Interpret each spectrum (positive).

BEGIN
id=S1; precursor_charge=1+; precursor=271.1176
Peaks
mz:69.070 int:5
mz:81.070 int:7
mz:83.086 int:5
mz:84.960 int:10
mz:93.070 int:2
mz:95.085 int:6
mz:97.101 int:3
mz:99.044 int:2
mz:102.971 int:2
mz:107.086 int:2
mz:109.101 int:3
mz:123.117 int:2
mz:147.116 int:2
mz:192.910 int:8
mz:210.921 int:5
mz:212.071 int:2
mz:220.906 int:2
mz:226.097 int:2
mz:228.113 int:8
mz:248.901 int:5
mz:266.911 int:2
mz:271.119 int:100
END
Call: Tentative composition C13H19O6+. A better scan would help confirm this. Retention 99 s.

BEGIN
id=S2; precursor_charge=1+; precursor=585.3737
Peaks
mz:81.070 int:4 C6H9+
mz:84.081 int:11 C5H10N+
mz:102.091 int:100 C5H12NO+
mz:123.117 int:14 C9H15+
mz:128.107 int:4 C7H14NO+
mz:184.170 int:7 C11H22NO+
mz:202.107 int:28 C9H16NO4+
mz:284.185 int:15 C15H26NO4+
mz:385.271 int:7 C20H37N2O5+
mz:402.214 int:4
mz:585.375 int:30 C30H53N2O9+ precursor
END
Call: Tentative composition C30H53N2O9+. Retention 111 s.
Structure candidates for C30H52N2O9 [M+H]+, most likely first: CC1(C)CC(OC(=O)CCC(=O)OC2CC(C)(C)N(CCOC(=O)CCC(=O)O)C(C)(C)C2)CC(C)(C)N1CCO (in silico) 10% | none of these 90%

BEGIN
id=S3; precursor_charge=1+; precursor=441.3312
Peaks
mz:58.066 int:10 C3H8N+
mz:102.091 int:100 C5H12NO+
mz:123.117 int:12 C9H15+
mz:140.068 int:15
mz:140.143 int:11 C9H18N+
mz:241.142 int:4
mz:441.333 int:53 C24H45N2O5+ precursor
END
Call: Likely formula C24H44N2O5 ([M+H]+, ion C24H45N2O5+). Retention 103 s.
Structure candidates for C24H44N2O5 [M+H]+, most likely first: CC1(C)CC(OC(=O)CCC(=O)OC2CC(C)(C)N(CCO)C(C)(C)C2)CC(C)(C)N1 (in silico) 16% | none of these 84%

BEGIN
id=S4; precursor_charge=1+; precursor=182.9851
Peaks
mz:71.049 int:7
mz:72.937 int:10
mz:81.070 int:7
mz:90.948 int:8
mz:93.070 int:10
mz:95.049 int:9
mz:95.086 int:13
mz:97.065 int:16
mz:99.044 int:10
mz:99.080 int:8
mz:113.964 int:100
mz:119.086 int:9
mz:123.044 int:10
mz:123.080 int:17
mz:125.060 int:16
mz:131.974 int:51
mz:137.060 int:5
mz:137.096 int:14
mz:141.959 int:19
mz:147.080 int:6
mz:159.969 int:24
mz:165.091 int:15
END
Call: Probably not a sample metabolite as such: iron adduct ion, FeC5H7N2O2+. A better scan would help confirm this. Retention 111 s.

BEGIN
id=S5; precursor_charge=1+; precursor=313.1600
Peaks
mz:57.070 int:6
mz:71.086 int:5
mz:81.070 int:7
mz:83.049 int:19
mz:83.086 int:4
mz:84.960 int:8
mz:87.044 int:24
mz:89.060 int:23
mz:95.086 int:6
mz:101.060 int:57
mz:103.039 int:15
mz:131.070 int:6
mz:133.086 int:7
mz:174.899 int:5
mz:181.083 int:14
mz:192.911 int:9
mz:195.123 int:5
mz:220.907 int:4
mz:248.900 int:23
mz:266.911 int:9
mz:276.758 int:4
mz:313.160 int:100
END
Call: Small ions: 103.039 C4H7O3+, 95.086 C7H11+, 89.060 C4H9O2+, 87.044 C4H7O2+, 83.086 C6H11+, 81.070 C6H9+, 71.086 C5H11+, 57.070 C4H9+. Formula: undetermined. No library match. Retention 100 s.

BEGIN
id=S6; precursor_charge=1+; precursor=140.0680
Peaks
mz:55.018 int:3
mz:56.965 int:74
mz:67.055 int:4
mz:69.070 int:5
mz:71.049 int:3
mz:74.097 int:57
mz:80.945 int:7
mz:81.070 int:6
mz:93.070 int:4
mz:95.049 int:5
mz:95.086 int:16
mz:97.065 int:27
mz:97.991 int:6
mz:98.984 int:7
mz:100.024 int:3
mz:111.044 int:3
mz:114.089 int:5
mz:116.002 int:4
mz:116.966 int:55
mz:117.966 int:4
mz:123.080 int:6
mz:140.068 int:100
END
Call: Tentative composition C5H11NNaO2+. The call may need more than this one scan. Much of the strong signal is not assigned to this ion. Retention 110 s.

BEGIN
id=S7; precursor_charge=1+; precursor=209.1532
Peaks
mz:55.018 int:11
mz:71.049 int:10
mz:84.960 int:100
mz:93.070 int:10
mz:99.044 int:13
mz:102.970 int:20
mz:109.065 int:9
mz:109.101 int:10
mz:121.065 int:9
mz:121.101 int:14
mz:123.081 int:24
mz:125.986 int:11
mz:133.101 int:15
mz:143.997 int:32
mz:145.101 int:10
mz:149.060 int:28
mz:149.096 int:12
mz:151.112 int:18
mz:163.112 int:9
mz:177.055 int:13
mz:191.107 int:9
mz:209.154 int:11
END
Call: Likely formula C13H20O2 ([M+H]+, ion C13H21O2+). Much of the strong signal is not assigned to this ion. Retention 96 s.

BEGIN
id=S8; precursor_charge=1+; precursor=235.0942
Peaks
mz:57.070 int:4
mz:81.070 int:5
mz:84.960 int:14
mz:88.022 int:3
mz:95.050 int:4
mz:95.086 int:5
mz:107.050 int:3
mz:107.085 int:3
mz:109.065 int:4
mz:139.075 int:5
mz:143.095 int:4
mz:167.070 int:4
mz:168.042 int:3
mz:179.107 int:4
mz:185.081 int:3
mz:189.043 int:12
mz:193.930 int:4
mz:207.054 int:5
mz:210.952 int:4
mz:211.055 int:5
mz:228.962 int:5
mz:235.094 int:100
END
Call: Tentative composition C11H16NaO4+. A better scan would help confirm this. Retention 98 s.

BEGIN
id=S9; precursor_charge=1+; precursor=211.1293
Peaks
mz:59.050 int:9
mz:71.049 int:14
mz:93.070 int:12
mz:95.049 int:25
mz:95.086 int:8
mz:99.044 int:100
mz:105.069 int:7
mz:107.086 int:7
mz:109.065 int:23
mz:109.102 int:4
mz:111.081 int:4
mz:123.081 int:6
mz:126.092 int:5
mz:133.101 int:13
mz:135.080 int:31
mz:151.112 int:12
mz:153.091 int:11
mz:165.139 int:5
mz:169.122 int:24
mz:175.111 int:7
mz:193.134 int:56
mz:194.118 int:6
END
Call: Small ions: 59.050 C3H7O+. Formula: undetermined. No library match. Retention 107 s.

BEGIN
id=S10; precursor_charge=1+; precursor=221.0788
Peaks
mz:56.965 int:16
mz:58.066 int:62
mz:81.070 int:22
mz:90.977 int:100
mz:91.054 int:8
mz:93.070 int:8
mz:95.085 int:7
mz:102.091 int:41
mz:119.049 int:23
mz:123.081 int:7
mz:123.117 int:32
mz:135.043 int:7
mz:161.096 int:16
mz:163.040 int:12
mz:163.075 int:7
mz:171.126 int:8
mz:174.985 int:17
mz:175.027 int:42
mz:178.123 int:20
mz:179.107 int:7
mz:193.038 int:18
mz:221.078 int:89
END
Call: Composition C10H14NaO4+; not identified further. Another ion of the same compound would help confirm this. Much of the strong signal is not assigned to this ion. Retention 112 s.

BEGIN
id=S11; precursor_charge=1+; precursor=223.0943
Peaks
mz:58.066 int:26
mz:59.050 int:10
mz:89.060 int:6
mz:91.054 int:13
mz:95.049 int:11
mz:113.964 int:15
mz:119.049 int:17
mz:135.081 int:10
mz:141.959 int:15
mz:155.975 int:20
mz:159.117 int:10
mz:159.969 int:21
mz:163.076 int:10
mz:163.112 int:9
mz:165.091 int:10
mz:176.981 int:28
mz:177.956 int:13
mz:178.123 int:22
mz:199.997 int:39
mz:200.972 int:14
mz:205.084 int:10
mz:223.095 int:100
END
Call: Tentative composition C10H16NaO4+. A better scan would help confirm this. Retention 107 s.

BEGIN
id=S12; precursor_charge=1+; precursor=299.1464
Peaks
mz:55.055 int:3 C4H7+
mz:57.070 int:17 C4H9+
mz:67.055 int:7 C5H7+
mz:69.070 int:12 C5H9+
mz:71.086 int:16 C5H11+
mz:81.070 int:13 C6H9+
mz:83.086 int:12 C6H11+
mz:87.044 int:9 C4H7O2+
mz:89.060 int:25 C4H9O2+
mz:95.085 int:12 C7H11+
mz:97.101 int:12 C7H13+
mz:107.085 int:7 C8H11+
mz:109.101 int:10 C8H13+
mz:111.117 int:6 C8H15+
mz:123.117 int:7 C9H15+
mz:133.086 int:12 C6H13O3+
mz:141.127 int:11 C9H17O+
mz:251.126 int:9 C12H20NaO4+ loss of CH4O2
mz:268.069 int:3
mz:281.136 int:20 C13H22NaO5+ loss of H2O
mz:283.175 int:10
mz:299.146 int:100 C13H24NaO6+ precursor
END
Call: Likely formula C13H24O6 ([M+Na]+, ion C13H24NaO6+). A better scan would help confirm this. Retention 99 s.

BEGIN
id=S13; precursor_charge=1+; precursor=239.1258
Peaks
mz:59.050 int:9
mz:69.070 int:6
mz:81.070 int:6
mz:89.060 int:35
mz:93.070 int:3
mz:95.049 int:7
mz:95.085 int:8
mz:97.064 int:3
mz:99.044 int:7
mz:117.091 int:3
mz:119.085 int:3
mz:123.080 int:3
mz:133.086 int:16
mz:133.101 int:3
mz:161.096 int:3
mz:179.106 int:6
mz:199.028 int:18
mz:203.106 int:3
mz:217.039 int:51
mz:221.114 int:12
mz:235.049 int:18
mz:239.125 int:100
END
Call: Neutral losses: C2H4O2 to 179.106. Small ions: 133.101 C10H13+, 119.085 C9H11+, 95.085 C7H11+, 89.060 C4H9O2+, 81.070 C6H9+, 69.070 C5H9+, 59.050 C3H7O+. Formula: undetermined. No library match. Retention 106 s.

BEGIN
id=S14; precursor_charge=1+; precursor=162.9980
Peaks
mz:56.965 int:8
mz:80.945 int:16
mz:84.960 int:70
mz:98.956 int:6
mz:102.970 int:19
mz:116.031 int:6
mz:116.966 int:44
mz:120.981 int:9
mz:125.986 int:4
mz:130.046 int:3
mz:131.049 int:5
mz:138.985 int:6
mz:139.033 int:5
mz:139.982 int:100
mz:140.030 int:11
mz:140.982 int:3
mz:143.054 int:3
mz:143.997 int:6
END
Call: Reads as inorganic or metal-containing ion. A better scan would help confirm this. Retention 101 s.

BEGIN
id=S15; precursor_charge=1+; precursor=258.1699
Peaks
mz:58.066 int:28
mz:67.055 int:5 C5H7+
mz:81.070 int:10 C6H9+
mz:84.960 int:19
mz:93.070 int:6 C7H9+
mz:95.086 int:7 C7H11+
mz:102.091 int:100
mz:107.085 int:6 C8H11+
mz:123.117 int:56 C9H15+
mz:133.100 int:5 C10H13+
mz:135.080 int:6 C9H11O+
mz:140.068 int:65
mz:153.091 int:6 C9H13O2+
mz:165.091 int:5 C10H13O2+ loss of C3H11NO2
mz:189.044 int:5
mz:195.101 int:6 C11H15O3+ loss of C2H9NO
mz:217.039 int:16
mz:234.959 int:6
mz:235.049 int:7
mz:241.038 int:8
mz:241.106 int:8
mz:258.170 int:38 C13H24NO4+ precursor
END
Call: Tentative composition C13H24NO4+. A better scan would help confirm this. Retention 100 s.

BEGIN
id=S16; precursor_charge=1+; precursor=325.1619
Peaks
mz:62.975 int:2
mz:66.894 int:3
mz:69.071 int:3 C5H9+
mz:81.070 int:3 C6H9+
mz:95.086 int:4 C7H11+
mz:99.044 int:3 C5H7O2+
mz:181.050 int:4
mz:307.153 int:14 C15H24NaO5+ loss of H2O
mz:325.162 int:100 C15H26NaO6+ precursor
END
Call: Tentative composition C15H26NaO6+. Retention 97 s.

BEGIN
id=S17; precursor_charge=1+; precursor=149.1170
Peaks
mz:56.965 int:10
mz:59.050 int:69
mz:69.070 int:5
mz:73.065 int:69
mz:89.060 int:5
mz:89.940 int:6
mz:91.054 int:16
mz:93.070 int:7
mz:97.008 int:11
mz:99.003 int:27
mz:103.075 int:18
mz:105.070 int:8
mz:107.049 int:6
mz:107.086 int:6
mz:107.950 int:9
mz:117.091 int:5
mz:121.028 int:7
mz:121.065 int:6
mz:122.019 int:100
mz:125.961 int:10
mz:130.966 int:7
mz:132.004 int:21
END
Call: Likely formula C7H16O3 ([M+H]+, ion C7H17O3+). Retention 109 s.

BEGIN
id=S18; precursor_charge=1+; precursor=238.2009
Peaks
mz:56.965 int:13
mz:59.050 int:79 C3H7O+
mz:69.070 int:11 C5H9+
mz:81.070 int:14 C6H9+
mz:83.049 int:11 C5H7O+
mz:87.044 int:58 C4H7O2+
mz:89.060 int:100 C4H9O2+
mz:95.049 int:12 C6H7O+
mz:99.044 int:14 C5H7O2+
mz:107.086 int:14 C8H11+
mz:109.065 int:19 C7H9O+
mz:117.091 int:32 C6H13O2+
mz:119.085 int:13 C9H11+
mz:123.081 int:12 C8H11O+
mz:133.086 int:48
mz:135.081 int:15
mz:174.044 int:42
mz:176.039 int:38
mz:178.040 int:15
mz:187.045 int:31
mz:219.138 int:11
mz:221.117 int:40
END
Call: Likely formula C11H24O4 ([M+NH4]+, ion C11H28NO4+). A better scan would help confirm this. Retention 104 s.

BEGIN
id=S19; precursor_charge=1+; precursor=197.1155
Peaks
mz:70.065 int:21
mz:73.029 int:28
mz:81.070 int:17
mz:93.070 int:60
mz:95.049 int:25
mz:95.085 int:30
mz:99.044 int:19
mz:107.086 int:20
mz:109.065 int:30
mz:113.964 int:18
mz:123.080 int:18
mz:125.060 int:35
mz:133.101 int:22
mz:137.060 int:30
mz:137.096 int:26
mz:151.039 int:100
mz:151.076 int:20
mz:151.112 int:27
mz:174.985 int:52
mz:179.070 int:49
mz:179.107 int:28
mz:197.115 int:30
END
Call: Small ions: 133.101 C10H13+, 107.086 C8H11+, 95.085 C7H11+, 93.070 C7H9+, 81.070 C6H9+, 73.029 C3H5O2+. Formula: undetermined. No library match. Retention 102 s.

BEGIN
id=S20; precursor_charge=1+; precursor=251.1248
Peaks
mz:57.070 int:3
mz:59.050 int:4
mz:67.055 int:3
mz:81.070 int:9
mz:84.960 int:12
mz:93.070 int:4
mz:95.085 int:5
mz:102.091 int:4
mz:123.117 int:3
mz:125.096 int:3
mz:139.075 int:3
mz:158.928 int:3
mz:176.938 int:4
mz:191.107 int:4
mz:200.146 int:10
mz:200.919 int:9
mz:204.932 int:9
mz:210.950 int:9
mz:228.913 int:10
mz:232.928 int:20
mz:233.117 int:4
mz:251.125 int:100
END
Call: Small ions: 123.117 C9H15+, 95.085 C7H11+, 93.070 C7H9+, 81.070 C6H9+, 67.055 C5H7+, 59.050 C3H7O+, 57.070 C4H9+. Formula: undetermined. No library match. Retention 98 s.

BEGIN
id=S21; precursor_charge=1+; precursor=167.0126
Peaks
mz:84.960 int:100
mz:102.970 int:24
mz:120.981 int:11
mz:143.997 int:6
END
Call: Reads as inorganic or metal-containing ion. Retention 101 s.

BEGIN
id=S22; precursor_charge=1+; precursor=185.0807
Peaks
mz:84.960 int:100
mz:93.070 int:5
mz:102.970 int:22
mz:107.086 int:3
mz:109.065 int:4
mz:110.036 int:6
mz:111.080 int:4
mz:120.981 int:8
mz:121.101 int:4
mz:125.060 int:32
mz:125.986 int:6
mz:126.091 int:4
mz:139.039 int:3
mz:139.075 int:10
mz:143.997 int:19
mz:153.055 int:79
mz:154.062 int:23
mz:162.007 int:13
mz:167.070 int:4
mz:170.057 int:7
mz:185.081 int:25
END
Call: Likely formula C9H12O4 ([M+H]+, ion C9H13O4+). Retention 99 s.

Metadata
Species: Homo sapiens
MS platform: Q Exactive
Method: C18 positive ESI, Q Exactive
Data set: Amerindians UrbanizationGradient
